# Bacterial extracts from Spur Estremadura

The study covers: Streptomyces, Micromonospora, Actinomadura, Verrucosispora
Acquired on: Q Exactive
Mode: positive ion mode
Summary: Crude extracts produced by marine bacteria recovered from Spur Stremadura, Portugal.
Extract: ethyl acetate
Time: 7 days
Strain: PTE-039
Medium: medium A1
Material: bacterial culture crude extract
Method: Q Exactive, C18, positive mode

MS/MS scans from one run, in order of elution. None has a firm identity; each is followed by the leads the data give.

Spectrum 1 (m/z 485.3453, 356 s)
strong (>30%): 125.096 [C8H13O+] 449.326 [C27H45O5+ (2 H2O lost)]
medium (5-30%): 85.065 [C5H9O+] 95.086 [C7H11+] 97.065 [C6H9O+] 105.070 [C8H9+] 107.086 [C8H11+] 119.086 [C9H11+] 121.102 [C9H13+] 123.081 [C8H11O+] 135.117 [C10H15+] 137.046 139.112 [C9H15O+] 147.117 [C11H15+] 149.132 [C11H17+] 151.112 [C10H15O+] 169.122 [C10H17O2+] 190.086 293.211 [C18H29O3+ (C9H20O4 lost)] 337.236 [C20H33O4+ (C7H16O3 lost)] 413.304 [C27H41O3+ (H8O4 lost)] 431.312
What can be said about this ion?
Best ion formula, uncertain: C27H49O7+.

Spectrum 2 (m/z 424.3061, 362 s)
strong (>30%): 353.247 [C24H33O2+ (H9NO3 lost)] 371.258 [C24H35O3+ (2 H2O + NH3 lost)]
medium (5-30%): 335.237 [C24H31O+ (H11NO4 lost)] 424.309 [C24H42NO5+ precursor]
weak (<5%): 211.148 229.159 317.227 389.270
What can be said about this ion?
Tentatively 3-Dehydrocholic acid, CC(CCC(=O)O)C1CCC2C3C(O)CC4CC(=O)CCC4(C)C3CC(O)C12C (C24H38O5, [M+NH4]+).
Structure candidates for C24H38O5 [M+NH4]+, most likely first: 3-Dehydrocholic acid, CC(CCC(=O)O)C1CCC2C3C(O)CC4CC(=O)CCC4(C)C3CC(O)C12C (0.53); none of these (0.47)

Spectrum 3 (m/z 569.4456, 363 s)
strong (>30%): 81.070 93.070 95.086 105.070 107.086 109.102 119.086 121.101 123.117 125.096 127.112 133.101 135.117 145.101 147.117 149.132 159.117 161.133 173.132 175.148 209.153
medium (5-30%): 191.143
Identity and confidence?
Fragments with one fitting formula: 173.132 C13H17+, 161.133 C12H17+, 159.117 C12H15+, 149.132 C11H17+, 147.117 C11H15+, 145.101 C11H13+, 135.117 C10H15+, 133.101 C10H13+, 127.112 C8H15O+, 125.096 C8H13O+, 123.117 C9H15+, 121.101 C9H13+, 119.086 C9H11+, 109.102 C8H13+, 107.086 C8H11+, 105.070 C8H9+, 95.086 C7H11+, 93.070 C7H9+, 81.070 C6H9+. Ranked ion formulas (unconfirmed): C32H62N2O4P+ 0.17. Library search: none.

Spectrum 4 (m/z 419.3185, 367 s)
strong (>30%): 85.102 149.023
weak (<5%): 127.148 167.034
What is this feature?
Fragments with one fitting formula: 85.102 C6H13+. Ranked ion formulas (unconfirmed): C23H47O4S+ 0.39. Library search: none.

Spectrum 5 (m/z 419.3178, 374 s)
strong (>30%): 85.102 [C6H13+] 149.023 [C8H5O3+]
weak (<5%): 167.034
What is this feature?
Ion C26H43O4+, likely [M+H]+ of C26H42O4; structure open.
Structure candidates for C26H42O4 [M+H]+, most likely first: Diisononyl phthalate, CC(C)CCCCCCOC(=O)c1ccccc1C(=O)OCCCCCCC(C)C (0.30); Bis(3,5,5-trimethylhexyl) phthalate, CC(CCOC(=O)c1ccccc1C(=O)OCCC(C)CC(C)(C)C)CC(C)(C)C (0.06); Dinonyl phthalate, CCCCCCCCCOC(=O)c1ccccc1C(=O)OCCCCCCCCC (0.05); none of these (0.59)

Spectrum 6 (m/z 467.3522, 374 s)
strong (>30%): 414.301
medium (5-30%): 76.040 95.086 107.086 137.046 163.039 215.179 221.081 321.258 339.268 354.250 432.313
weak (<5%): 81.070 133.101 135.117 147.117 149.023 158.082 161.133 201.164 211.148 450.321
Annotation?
Fragments with one fitting formula: 137.046 C5H5N4O+, 107.086 C8H11+, 95.086 C7H11+, 76.040 C2H6NO2+. Formula: undetermined. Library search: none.

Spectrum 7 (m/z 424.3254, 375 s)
strong (>30%): 99.081 [C6H11O+] 115.076 [C6H11O2+] 157.122 [C9H17O2+] 295.206 353.247 371.258
medium (5-30%): 81.034 [C5H5O+] 81.071 [C6H9+] 86.097 95.086 [C7H11+] 97.065 [C6H9O+] 101.096 [C6H13O+] 105.070 [C8H9+] 117.091 [C6H13O2+] 121.102 [C9H13+] 123.081 [C8H11O+] 130.159 149.133 [C11H17+] 215.164 [C12H23O3+] 335.235 389.268 407.300 [C21H43O7+ (NH3 lost)]
Best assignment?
Ion C21H46NO7+, likely [M+NH4]+ of C21H42O7; structure open. A better scan would help confirm this.
Structure candidates for C21H42O7 [M+NH4]+, most likely first: C=CCOCC(C)OCC(C)OCC(C)OCC(C)OCC(C)OCC(C)O (0.44); none of these (0.56)

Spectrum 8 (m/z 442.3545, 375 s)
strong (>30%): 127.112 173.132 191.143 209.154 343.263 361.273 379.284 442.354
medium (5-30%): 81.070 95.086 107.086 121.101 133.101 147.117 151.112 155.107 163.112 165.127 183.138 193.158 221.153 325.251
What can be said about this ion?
Ranked ion formulas (unconfirmed): C25H48NO5+ 0.54. Under C25H48NO5+: fragment formulas: 379.284 C23H39O4+, 361.273 C23H37O3+, 343.263 C23H35O2+, 325.251 C23H33O+, 221.153 C14H21O2+, 209.154 C13H21O2+, 193.158 C13H21O+, 191.143 C13H19O+, 183.138 C11H19O2+, 173.132 C13H17+, 165.127 C11H17O+, 163.112 C11H15O+, 155.107 C9H15O2+, 151.112 C10H15O+, 147.117 C11H15+, 133.101 C10H13+, 127.112 C8H15O+, 121.101 C9H13+, 107.086 C8H11+, 95.086 C7H11+, 81.070 C6H9+. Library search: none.

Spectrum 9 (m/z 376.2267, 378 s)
strong (>30%): 159.068 [C10H9NO+•] 203.107 [C13H15O2+ (C12H15N lost)] 376.227 [C25H30NO2+ precursor]
medium (5-30%): 130.065 [C9H8N+] 160.076 [C10H10NO+] 221.117
weak (<5%): 91.055 132.081 158.060 [C10H8NO+] 172.088 188.084 191.107 358.217
Which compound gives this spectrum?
Ion C25H30NO2+, likely [M+H]+ of C25H29NO2; structure open.

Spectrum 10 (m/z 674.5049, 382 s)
strong (>30%): 117.091 [C6H13O2+] 175.133 [C9H19O3+]
medium (5-30%): 99.081 [C6H11O+] 101.097 [C6H13O+] 115.076 [C6H11O2+] 233.174 291.218 [C15H31O5+] 306.761
weak (<5%): 75.045 87.044 97.065 128.066 133.087 136.946 157.122 [C9H17O2+] 185.154 [C11H21O2+] 215.118 220.964 280.155 306.733 507.301
Identity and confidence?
Likely PPG (11), CC(O)COC(C)COC(C)COC(C)COC(C)COC(C)COC(C)COC(C)COC(C)COC(C)COC(C)CO (C33H68O12, [M+NH4]+).
Structure candidates for C33H68O12 [M+NH4]+, most likely first: PPG (11), CC(O)COC(C)COC(C)COC(C)COC(C)COC(C)COC(C)COC(C)COC(C)COC(C)COC(C)CO (0.70); none of these (0.30)

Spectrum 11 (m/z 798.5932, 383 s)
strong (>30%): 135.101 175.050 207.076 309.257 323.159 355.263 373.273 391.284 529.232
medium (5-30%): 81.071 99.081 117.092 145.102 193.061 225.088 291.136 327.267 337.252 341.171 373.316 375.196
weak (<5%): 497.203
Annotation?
Fragments with one fitting formula: 145.102 C11H13+, 135.101 C6H15O3+, 117.092 C6H13O2+, 99.081 C6H11O+, 81.071 C6H9+. Formula: undetermined. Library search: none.

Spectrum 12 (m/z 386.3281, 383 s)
strong (>30%): 139.112 [C9H15O+] 149.132 [C11H17+] 151.112 [C10H15O+] 305.247 [C20H33O2+ (C2H11NO2 lost)] 323.258 [C20H35O3+ (C2H9NO lost)]
medium (5-30%): 81.070 [C6H9+] 93.070 [C7H9+] 95.086 [C7H11+] 97.065 [C6H9O+] 107.086 [C8H11+] 109.065 [C7H9O+] 109.101 [C8H13+] 121.101 [C9H13+] 123.080 [C8H11O+] 123.117 [C9H15+] 133.101 [C10H13+] 147.117 [C11H15+] 167.143 [C11H19O+] 169.122 [C10H17O2+] 201.164 [C15H21+ (C7H23NO4 lost)] 287.237 [C20H31O+ (C2H13NO3 lost)] 293.247 [C19H33O2+ (C3H11NO2 lost)]
Identity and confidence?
Best ion formula, uncertain: C22H44NO4+.

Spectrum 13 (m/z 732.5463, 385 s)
strong (>30%): 117.091 [C6H13O2+] 175.133 [C9H19O3+]
medium (5-30%): 99.081 [C6H11O+] 101.097 [C6H13O+] 115.076 [C6H11O2+] 233.175 [C12H25O4+] 375.199
weak (<5%): 97.065 157.122 291.216 [C15H31O5+]
Annotation?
Likely PPG (12), CC(O)COC(C)COC(C)COC(C)COC(C)COC(C)COC(C)COC(C)COC(C)COC(C)COC(C)COC(C)CO (C36H74O13, [M+NH4]+).
Structure candidates for C36H74O13 [M+NH4]+, most likely first: PPG (12), CC(O)COC(C)COC(C)COC(C)COC(C)COC(C)COC(C)COC(C)COC(C)COC(C)COC(C)COC(C)CO (0.89); none of these (0.11)

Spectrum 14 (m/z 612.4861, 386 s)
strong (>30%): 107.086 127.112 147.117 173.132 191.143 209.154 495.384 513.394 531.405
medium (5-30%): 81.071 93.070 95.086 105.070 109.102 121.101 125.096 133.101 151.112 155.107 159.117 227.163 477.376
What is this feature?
Fragments with one fitting formula: 173.132 C13H17+, 159.117 C12H15+, 155.107 C9H15O2+, 151.112 C10H15O+, 147.117 C11H15+, 133.101 C10H13+, 127.112 C8H15O+, 125.096 C8H13O+, 121.101 C9H13+, 109.102 C8H13+, 107.086 C8H11+, 105.070 C8H9+, 95.086 C7H11+, 93.070 C7H9+, 81.071 C6H9+. Formula: undetermined. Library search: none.

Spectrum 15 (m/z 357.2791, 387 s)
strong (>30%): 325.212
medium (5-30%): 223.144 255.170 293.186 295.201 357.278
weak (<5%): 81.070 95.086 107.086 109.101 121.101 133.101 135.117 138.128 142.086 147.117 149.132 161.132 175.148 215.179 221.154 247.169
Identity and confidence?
Best ion formula, uncertain: C24H37O2+. Much of the strong signal is not assigned to this ion.

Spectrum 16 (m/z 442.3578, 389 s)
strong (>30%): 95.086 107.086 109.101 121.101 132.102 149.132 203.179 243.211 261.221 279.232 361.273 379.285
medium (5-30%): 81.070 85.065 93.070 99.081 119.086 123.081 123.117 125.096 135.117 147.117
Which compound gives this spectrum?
Fragments with one fitting formula: 149.132 C11H17+, 147.117 C11H15+, 135.117 C10H15+, 132.102 C6H14NO2+, 125.096 C8H13O+, 123.117 C9H15+, 123.081 C8H11O+, 121.101 C9H13+, 119.086 C9H11+, 109.101 C8H13+, 107.086 C8H11+, 99.081 C6H11O+, 95.086 C7H11+, 93.070 C7H9+, 85.065 C5H9O+, 81.070 C6H9+. Formula: undetermined. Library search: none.

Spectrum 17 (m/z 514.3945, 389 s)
strong (>30%): 89.060 [C4H9O2+] 133.086 [C6H13O3+]
medium (5-30%): 85.102 [C6H13+] 87.045 [C4H7O2+] 117.091 [C6H13O2+] 177.112 [C8H17O4+] 215.200 [C13H27O2+] 259.227 [C15H31O3+] 371.227 [C16H35O9+ (C9H21N lost)] 454.292 497.368 [C25H53O9+ (NH3 lost)]
weak (<5%): 95.086 109.101 127.148 171.174 [C11H23O+] 189.164 221.138 226.180 298.134 514.395 [C25H56NO9+ precursor]
Which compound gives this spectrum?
Tentatively CCCCCCCCCOCCOCCOCCOCCOCCOCCOCCOCCO (C25H52O9, [M+NH4]+).
Structure candidates for C25H52O9 [M+NH4]+, most likely first: CCCCCCCCCOCCOCCOCCOCCOCCOCCOCCOCCO (0.64); none of these (0.36)

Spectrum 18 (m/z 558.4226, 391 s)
strong (>30%): 89.060 [C4H9O2+] 133.086 [C6H13O3+]
medium (5-30%): 85.102 [C6H13+] 87.045 [C4H7O2+] 117.092 [C6H13O2+] 127.149 [C9H19+] 177.112 [C8H17O4+] 215.201 [C13H27O2+] 259.228 [C15H31O3+] 541.396 [C27H57O10+ (NH3 lost)]
weak (<5%): 81.071 109.102 121.102 123.080 135.102 161.118 171.175 [C11H23O+] 221.139 [C10H21O5+] 415.254 558.417 [C27H60NO10+ precursor]
What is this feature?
Tentatively CCCCCCCCCOCCOCCOCCOCCOCCOCCOCCOCCOCCO (C27H56O10, [M+NH4]+).
Structure candidates for C27H56O10 [M+NH4]+, most likely first: CCCCCCCCCOCCOCCOCCOCCOCCOCCOCCOCCOCCO (0.69); none of these (0.31)

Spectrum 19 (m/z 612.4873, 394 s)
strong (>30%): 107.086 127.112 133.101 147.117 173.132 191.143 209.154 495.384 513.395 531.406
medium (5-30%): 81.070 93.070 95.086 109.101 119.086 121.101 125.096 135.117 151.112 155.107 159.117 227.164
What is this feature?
Fragments with one fitting formula: 173.132 C13H17+, 159.117 C12H15+, 155.107 C9H15O2+, 151.112 C10H15O+, 147.117 C11H15+, 135.117 C10H15+, 133.101 C10H13+, 127.112 C8H15O+, 125.096 C8H13O+, 121.101 C9H13+, 119.086 C9H11+, 109.101 C8H13+, 107.086 C8H11+, 95.086 C7H11+, 93.070 C7H9+, 81.070 C6H9+. Formula: undetermined. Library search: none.

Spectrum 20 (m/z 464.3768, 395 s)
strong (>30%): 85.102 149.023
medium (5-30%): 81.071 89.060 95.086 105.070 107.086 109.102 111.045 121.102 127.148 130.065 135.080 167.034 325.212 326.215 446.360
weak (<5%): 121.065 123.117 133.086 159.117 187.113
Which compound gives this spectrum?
Fragments with one fitting formula: 130.065 C9H8N+, 127.148 C9H19+, 121.102 C9H13+, 111.045 C6H7O2+, 109.102 C8H13+, 107.086 C8H11+, 105.070 C8H9+, 95.086 C7H11+, 89.060 C4H9O2+, 85.102 C6H13+. Ranked ion formulas (unconfirmed): C25H54NO4S+ 0.16. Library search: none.

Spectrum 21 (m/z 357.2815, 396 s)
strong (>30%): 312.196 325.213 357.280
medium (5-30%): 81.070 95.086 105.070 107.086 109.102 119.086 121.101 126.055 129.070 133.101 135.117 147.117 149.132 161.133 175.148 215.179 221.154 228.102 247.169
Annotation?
Fragments with one fitting formula: 149.132 C11H17+, 147.117 C11H15+, 135.117 C10H15+, 133.101 C10H13+, 129.070 C10H9+, 126.055 C6H8NO2+, 121.101 C9H13+, 119.086 C9H11+, 109.102 C8H13+, 107.086 C8H11+, 105.070 C8H9+, 95.086 C7H11+, 81.070 C6H9+. Formula: undetermined. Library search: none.

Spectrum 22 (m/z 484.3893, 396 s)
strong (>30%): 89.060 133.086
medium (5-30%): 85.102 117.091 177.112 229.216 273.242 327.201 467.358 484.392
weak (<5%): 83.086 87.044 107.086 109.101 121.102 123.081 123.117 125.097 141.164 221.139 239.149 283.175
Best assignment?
Fragments with one fitting formula: 133.086 C6H13O3+, 117.091 C6H13O2+, 89.060 C4H9O2+, 85.102 C6H13+. Formula: undetermined. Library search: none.
